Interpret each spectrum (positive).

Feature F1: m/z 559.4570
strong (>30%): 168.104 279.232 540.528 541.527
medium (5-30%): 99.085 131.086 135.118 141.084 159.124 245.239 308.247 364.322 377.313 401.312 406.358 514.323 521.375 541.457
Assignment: By mass alone: 159.124 C6H15N4O+, 135.118 C10H15+, 131.086 C10H11+. Eluted at 7.4 min.

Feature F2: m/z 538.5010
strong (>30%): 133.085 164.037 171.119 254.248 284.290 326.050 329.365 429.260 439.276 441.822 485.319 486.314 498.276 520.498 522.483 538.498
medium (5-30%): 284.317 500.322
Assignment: Unknown. Eluted at 7.4 min.

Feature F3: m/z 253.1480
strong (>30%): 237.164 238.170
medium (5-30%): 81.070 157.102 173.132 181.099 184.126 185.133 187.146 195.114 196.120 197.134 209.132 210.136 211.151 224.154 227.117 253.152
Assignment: By mass alone: 81.070 C6H9+. Eluted at 7.4 min.

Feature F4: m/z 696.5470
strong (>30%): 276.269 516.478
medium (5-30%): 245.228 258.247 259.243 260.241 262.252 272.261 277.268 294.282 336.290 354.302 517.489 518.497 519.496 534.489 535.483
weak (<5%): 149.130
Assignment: A weak lead: HexCer 34:3;O2, C40H73NO8, [M+H]+. (p = 0.56). Eluted at 7.4 min.
Assigned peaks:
- m/z 534.489 C34H64NO3+
- m/z 518.497 C34H64NO2+
- m/z 516.478 C34H62NO2+
- m/z 354.302 C21H40NO3+
- m/z 336.290 C21H38NO2+
- m/z 276.269 C19H34N+
- m/z 262.252 C18H32N+
- m/z 259.243 C19H31+
- m/z 245.228 C18H29+

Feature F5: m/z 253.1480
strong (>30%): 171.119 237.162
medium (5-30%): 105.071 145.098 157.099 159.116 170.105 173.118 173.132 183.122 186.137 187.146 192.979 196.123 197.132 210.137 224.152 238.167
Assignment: By mass alone: 173.132 C13H17+, 105.071 C8H9+. Eluted at 7.4 min.

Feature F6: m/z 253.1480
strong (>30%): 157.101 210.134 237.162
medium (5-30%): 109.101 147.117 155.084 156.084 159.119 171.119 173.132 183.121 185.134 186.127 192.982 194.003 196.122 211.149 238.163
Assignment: By mass alone: 173.132 C13H17+, 147.117 C11H15+, 109.101 C8H13+. Eluted at 7.4 min.

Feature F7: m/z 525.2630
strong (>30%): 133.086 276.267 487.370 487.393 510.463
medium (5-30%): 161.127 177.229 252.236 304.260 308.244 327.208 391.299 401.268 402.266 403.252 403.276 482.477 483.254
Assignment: Precursor loses C2H2O to 483.254. Eluted at 7.5 min.

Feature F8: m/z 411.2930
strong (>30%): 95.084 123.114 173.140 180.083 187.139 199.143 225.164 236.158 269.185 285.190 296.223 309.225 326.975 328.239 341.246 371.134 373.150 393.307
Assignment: By mass alone: 173.140 C7H17N4O+. Eluted at 7.5 min.

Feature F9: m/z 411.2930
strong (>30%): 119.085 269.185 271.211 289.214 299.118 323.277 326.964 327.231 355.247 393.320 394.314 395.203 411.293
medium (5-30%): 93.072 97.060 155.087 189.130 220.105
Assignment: By mass alone: 119.085 C9H11+. Eluted at 7.5 min.

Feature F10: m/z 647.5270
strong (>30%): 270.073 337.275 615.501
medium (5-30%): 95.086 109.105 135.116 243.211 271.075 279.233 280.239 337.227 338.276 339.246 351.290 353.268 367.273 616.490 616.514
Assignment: Tentative composition C40H71O6+. Eluted at 7.5 min.

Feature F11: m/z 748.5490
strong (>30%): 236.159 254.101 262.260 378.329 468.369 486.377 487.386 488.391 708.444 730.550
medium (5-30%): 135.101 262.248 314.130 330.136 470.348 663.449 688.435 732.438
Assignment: By mass alone: 135.101 C6H15O3+. Eluted at 7.5 min.

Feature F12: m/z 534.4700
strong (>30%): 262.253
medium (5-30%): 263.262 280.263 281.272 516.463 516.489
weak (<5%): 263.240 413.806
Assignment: Tentative formulas, best first: C37H60NO+ 0.70. If right, neutral C37H59NO, [M+H]+. Assuming C37H60NO+: main product ions: 280.263 C18H34NO+, 262.253 C18H32N+. Eluted at 7.6 min.

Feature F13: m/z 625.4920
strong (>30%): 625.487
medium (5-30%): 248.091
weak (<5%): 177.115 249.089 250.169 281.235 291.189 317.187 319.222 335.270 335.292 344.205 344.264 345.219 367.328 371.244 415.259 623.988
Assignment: Tentative formulas, best first: C32H70N2O7P+ 0.09. Eluted at 7.6 min.

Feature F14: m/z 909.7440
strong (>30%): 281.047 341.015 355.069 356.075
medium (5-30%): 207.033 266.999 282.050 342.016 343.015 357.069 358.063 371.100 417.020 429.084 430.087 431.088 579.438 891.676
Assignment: Reads as siloxane background ion. (p = 0.95). Eluted at 7.6 min.

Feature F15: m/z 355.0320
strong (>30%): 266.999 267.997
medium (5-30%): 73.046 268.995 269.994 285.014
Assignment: Reads as siloxane background ion. (p = 0.95). Eluted at 7.6 min.

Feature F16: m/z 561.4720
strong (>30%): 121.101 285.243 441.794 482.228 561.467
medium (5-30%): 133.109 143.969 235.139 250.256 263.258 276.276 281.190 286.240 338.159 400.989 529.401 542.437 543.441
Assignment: By mass alone: 121.101 C9H13+. Eluted at 7.6 min.

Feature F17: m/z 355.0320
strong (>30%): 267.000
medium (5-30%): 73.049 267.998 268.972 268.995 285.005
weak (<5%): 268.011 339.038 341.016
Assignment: Reads as siloxane background ion. (p = 0.95). Eluted at 7.6 min.

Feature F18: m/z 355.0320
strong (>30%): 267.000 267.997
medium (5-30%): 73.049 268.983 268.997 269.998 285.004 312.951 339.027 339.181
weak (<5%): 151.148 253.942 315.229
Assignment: Reads as siloxane background ion. (p = 0.95). Eluted at 7.6 min.

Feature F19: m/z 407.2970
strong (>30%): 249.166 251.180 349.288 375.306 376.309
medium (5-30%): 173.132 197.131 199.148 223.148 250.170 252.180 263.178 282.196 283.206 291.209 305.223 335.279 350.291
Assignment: Tentative formulas, best first: C28H39O2+ 0.15. Eluted at 7.7 min.

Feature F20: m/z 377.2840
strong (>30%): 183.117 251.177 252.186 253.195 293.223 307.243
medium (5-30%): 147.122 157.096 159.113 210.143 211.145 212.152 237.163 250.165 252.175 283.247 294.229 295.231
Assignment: Tentative composition C27H37O+. This scan alone may not settle the call. Eluted at 7.7 min.

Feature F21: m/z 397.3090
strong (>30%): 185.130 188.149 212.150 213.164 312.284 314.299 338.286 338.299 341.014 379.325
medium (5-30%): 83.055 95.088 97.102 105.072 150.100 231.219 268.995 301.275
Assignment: By mass alone: 97.102 C7H13+. Eluted at 7.7 min.

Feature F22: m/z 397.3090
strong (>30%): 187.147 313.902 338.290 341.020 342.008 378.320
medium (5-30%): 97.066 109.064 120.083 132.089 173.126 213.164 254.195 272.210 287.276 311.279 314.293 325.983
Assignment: By mass alone: 97.066 C6H9O+. Eluted at 7.7 min.

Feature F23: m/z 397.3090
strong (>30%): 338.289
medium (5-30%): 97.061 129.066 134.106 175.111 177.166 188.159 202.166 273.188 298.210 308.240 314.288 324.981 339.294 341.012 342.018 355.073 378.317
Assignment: By mass alone: 129.066 C5H9N2O2+. Eluted at 7.7 min.

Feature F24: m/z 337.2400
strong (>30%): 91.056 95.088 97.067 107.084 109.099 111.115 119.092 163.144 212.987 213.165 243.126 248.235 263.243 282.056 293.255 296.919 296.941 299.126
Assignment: Unassigned. Eluted at 7.7 min.

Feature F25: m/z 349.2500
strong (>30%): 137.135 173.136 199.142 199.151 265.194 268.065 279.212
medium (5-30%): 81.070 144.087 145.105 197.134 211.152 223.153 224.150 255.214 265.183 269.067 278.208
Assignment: By mass alone: 81.070 C6H9+. Eluted at 7.7 min.

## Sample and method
Species: Lecanicillium psalliotae
Acquired on: Xevo TQ MS
Medium: oats
Strain: H35
Project: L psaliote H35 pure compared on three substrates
Tags: Hyperparasite fungi
MassIVE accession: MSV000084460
